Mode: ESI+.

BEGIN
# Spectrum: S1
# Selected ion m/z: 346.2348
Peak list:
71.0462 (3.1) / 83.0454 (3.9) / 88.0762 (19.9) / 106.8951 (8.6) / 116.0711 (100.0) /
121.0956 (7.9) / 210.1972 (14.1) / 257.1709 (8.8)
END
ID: Small ions: 116.0711 C5H10NO2+, 88.0762 C4H10NO+. Candidate ion formulas, none certain: C16H32N3O5+ 0.23. Observed at 20.6 min.

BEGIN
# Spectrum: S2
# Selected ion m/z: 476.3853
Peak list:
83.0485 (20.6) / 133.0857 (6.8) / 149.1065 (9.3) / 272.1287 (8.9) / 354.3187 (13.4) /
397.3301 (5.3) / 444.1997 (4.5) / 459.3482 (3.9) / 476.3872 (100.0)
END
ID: Small ions: 149.1065 C9H13N2+, 133.0857 C6H13O3+. Observed at 20.8 min.

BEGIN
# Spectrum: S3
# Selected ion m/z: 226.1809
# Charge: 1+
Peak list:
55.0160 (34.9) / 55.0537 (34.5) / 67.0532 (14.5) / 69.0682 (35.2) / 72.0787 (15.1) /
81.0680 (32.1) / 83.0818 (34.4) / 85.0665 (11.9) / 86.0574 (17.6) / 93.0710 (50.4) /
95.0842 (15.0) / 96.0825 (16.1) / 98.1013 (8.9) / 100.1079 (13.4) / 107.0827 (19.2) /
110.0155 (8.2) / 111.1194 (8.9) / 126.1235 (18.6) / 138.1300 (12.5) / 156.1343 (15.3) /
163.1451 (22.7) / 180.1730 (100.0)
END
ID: The ion is C13H24NO2+. Much of the strong signal is not assigned to this ion. Observed at 20.9 min.

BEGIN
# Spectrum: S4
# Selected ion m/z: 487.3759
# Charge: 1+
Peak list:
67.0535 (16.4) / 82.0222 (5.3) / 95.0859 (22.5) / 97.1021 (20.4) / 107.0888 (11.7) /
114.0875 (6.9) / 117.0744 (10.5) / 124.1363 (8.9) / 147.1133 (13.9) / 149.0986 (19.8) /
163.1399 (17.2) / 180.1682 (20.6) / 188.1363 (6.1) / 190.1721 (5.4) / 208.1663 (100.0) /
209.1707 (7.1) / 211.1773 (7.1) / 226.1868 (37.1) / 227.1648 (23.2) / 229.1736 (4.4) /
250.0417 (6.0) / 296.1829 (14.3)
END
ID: Tentative composition C26H51N2O6+. This scan alone may not settle the call. Much of the strong signal is not assigned to this ion. Observed at 21.1 min.

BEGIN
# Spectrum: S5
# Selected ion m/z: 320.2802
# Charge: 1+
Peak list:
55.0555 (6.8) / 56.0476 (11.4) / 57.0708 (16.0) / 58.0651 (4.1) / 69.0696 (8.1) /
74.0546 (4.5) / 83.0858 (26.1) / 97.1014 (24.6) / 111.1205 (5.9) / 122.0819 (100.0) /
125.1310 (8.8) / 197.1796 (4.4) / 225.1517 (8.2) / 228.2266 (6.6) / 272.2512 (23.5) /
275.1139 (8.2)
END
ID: The ion is C17H38NO4+. This scan alone may not settle the call. Observed at 21.2 min.

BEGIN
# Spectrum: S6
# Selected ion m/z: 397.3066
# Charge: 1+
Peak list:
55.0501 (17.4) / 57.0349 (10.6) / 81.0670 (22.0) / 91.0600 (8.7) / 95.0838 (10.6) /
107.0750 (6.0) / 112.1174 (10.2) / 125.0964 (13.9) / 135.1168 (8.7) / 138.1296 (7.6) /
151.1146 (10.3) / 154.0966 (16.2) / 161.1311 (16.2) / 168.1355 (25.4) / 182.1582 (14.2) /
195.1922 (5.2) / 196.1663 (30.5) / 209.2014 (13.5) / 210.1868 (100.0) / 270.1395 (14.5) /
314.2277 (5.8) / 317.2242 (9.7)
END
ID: The ion is C22H41N2O4+. This scan alone may not settle the call. Observed at 21.3 min.

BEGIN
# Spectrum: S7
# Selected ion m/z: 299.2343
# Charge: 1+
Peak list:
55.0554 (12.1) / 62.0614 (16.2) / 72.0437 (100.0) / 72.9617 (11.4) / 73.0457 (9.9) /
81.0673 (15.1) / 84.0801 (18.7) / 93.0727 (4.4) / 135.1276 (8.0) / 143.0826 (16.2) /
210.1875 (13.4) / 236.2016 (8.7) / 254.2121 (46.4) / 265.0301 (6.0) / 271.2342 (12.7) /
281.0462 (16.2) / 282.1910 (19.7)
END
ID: Tentative composition C16H31N2O3+. This scan alone may not settle the call. Confidence 0.74. Observed at 21.4 min.
Annotated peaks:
  m/z 72.0437 C3H6NO+
  m/z 84.0801 C5H10N+
  m/z 236.2016 C15H26NO+
  m/z 254.2121 C15H28NO2+

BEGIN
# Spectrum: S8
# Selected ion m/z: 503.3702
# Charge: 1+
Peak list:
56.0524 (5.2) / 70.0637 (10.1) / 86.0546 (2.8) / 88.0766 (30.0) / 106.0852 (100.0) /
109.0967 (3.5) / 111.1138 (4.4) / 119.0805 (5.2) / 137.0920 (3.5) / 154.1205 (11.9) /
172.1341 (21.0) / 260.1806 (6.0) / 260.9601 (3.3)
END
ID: Small ions: 119.0805 C4H11N2O2+, 106.0852 C4H12NO2+. Observed at 21.4 min.

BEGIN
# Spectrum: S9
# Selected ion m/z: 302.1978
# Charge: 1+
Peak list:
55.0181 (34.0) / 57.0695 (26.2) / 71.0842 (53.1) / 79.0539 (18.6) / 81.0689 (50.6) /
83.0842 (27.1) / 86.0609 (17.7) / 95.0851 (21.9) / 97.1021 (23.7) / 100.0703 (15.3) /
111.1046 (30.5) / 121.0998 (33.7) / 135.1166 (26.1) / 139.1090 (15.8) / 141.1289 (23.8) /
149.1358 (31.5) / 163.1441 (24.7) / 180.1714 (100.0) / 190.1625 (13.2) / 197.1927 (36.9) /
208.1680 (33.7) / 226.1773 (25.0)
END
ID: The ion is C15H28NO5+. This scan alone may not settle the call. Observed at 21.6 min.

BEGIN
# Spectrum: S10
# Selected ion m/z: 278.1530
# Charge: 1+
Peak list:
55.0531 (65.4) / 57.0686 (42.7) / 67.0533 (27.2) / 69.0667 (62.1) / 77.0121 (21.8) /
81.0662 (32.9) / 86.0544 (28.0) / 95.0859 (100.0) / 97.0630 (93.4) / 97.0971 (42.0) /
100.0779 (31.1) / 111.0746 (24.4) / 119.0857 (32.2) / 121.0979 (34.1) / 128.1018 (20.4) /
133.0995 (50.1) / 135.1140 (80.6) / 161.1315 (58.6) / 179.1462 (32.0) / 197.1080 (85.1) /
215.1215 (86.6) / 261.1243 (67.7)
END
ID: Precursor loses NH3 to 261.1243. Small ions: 119.0857 C9H11+, 95.0859 C7H11+, 67.0533 C5H7+. Observed at 21.7 min.

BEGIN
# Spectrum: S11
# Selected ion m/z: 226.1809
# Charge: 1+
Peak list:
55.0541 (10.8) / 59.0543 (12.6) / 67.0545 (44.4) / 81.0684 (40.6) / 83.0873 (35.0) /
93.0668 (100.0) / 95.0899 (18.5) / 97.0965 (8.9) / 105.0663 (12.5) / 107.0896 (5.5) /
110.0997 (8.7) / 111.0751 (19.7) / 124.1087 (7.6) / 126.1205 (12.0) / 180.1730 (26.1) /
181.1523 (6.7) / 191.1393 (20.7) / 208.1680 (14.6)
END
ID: The ion is C13H24NO2+. Much of the strong signal is not assigned to this ion. Observed at 22.0 min.

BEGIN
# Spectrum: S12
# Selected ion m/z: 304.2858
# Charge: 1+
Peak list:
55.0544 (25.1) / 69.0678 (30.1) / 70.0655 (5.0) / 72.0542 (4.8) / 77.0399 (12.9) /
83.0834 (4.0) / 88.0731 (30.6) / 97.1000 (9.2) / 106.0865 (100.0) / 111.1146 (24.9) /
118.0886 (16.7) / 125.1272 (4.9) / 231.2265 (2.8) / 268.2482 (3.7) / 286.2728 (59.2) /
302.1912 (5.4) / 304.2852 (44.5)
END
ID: Tentative composition C17H38NO3+. The call may need more than this one scan. Confidence 0.64. Observed at 22.0 min.
Ranked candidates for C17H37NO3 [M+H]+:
  CCCCCCCCCCCC(O)CN(CCO)CCO (in silico): 0.11
  not listed: 0.89
Annotated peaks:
  m/z 55.0544 C4H7+
  m/z 70.0655 C4H8N+
  m/z 97.1000 C7H13+
  m/z 106.0865 C4H12NO2+
  m/z 286.2728 C17H36NO2+
  m/z 304.2852 C17H38NO3+ precursor

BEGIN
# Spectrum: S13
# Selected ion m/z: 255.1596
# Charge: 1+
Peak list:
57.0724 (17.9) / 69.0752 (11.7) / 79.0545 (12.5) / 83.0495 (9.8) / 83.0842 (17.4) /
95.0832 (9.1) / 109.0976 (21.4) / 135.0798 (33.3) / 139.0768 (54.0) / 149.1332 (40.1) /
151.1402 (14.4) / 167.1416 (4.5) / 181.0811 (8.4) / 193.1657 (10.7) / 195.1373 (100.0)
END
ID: Tentative composition C14H23O4+. This scan alone may not settle the call. Observed at 22.1 min.

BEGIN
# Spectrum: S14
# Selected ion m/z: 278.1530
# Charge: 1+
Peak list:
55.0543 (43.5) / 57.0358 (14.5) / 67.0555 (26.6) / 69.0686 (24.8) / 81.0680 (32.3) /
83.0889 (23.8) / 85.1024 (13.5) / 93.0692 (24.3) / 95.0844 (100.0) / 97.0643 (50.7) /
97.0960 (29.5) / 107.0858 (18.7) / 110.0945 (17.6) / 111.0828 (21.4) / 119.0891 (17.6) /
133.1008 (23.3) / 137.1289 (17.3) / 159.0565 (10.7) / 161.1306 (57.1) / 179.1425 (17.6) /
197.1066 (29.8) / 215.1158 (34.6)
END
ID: Small ions: 133.1008 C10H13+, 107.0858 C8H11+, 95.0844 C7H11+, 93.0692 C7H9+, 55.0543 C4H7+. Observed at 22.2 min.

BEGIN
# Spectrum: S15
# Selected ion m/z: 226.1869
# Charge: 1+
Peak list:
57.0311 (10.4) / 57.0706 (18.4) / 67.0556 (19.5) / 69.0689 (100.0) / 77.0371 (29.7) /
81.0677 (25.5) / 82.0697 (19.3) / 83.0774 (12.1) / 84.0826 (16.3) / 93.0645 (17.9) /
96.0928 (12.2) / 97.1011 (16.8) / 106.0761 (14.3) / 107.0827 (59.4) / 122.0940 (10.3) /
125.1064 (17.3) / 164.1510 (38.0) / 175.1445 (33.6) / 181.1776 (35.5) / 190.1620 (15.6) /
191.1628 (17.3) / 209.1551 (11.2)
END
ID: Unknown. Observed at 22.3 min.

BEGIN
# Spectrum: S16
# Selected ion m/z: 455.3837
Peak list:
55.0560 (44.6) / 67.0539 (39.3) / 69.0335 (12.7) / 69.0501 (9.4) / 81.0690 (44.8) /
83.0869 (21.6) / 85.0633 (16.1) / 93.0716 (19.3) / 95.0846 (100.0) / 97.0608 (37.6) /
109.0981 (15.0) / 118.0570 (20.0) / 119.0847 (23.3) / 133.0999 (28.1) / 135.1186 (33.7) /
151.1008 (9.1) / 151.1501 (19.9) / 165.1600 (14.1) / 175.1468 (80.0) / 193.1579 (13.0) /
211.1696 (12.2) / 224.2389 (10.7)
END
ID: Small ions: 133.0999 C10H13+, 119.0847 C9H11+, 95.0846 C7H11+, 81.0690 C6H9+, 69.0335 C4H5O+, 67.0539 C5H7+. Candidate ion formulas, none certain: C26H51N2O4+ 0.12. Observed at 22.3 min.

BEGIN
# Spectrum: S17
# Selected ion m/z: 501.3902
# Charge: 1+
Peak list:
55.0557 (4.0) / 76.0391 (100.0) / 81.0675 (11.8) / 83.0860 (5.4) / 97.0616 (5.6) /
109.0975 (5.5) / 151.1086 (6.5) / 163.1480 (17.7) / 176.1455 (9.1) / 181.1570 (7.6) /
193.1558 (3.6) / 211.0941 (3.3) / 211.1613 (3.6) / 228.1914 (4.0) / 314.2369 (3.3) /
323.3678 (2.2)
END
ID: Tentative composition C27H53N2O6+. This scan alone may not settle the call. Confidence 0.70. Observed at 22.3 min.
Annotated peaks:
  m/z 76.0391 C2H6NO2+
  m/z 83.0860 C6H11+
  m/z 163.1480 C12H19+

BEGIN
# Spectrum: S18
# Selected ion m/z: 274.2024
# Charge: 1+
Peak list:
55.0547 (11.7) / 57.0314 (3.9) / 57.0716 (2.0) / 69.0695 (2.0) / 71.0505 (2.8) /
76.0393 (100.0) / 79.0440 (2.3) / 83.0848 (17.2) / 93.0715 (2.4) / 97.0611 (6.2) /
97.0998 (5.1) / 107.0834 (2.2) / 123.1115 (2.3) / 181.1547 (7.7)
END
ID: Likely formula C14H27NO4 ([M+H]+, ion C14H28NO4+). Likely class: Carboxylic acids and derivatives. This scan alone may not settle the call. Confidence 0.90. Observed at 22.4 min.
Annotated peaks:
  m/z 55.0547 C4H7+
  m/z 76.0393 C2H6NO2+
  m/z 83.0848 C6H11+

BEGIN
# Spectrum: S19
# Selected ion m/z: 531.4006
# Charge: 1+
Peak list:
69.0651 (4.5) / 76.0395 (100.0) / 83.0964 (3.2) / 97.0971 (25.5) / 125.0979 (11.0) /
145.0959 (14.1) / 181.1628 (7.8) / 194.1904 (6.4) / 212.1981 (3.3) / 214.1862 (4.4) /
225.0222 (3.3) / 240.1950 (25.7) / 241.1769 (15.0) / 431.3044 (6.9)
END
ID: Small ions: 145.0959 C6H13N2O2+, 76.0395 C2H6NO2+. Observed at 22.4 min.

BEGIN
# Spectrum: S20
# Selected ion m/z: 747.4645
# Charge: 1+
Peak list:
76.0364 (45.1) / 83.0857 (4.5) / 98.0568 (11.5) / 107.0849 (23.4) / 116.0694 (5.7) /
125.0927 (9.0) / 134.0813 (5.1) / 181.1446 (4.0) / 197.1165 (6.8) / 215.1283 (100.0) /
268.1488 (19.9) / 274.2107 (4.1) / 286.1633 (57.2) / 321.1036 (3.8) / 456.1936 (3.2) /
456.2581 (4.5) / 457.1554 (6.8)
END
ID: Small ions: 134.0813 C5H12NO3+, 116.0694 C5H10NO2+, 107.0849 C8H11+. Observed at 22.4 min.

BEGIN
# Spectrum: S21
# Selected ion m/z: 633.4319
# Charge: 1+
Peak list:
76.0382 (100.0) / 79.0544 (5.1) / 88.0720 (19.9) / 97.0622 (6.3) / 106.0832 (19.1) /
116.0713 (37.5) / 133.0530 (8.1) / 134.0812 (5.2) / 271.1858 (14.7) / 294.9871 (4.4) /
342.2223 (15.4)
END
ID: Small ions: 134.0812 C5H12NO3+, 116.0713 C5H10NO2+, 79.0544 C6H7+, 76.0382 C2H6NO2+. Observed at 22.4 min.

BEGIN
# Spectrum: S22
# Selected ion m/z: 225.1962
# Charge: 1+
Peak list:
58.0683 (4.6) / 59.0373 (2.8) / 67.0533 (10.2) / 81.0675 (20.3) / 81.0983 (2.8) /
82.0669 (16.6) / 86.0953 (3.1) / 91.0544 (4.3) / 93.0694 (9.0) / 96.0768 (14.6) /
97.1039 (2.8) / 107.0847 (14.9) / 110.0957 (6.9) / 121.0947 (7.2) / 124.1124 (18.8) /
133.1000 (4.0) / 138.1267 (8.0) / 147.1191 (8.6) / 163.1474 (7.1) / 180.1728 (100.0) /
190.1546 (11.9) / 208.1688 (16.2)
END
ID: The ion is C13H25N2O+. This scan alone may not settle the call. Much of the strong signal is not assigned to this ion. Observed at 22.5 min.

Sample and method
Sample origin: Vibrio cholerae
Instrument: 6530A Q-TOF LC/MS
Sample: medium: Lysogeny Broth; strain: O1 El Tor A1552 smooth variant
Title: Vibrio cholerae in planktonic and biofilm growth modes exposed to Ag nanoparticles
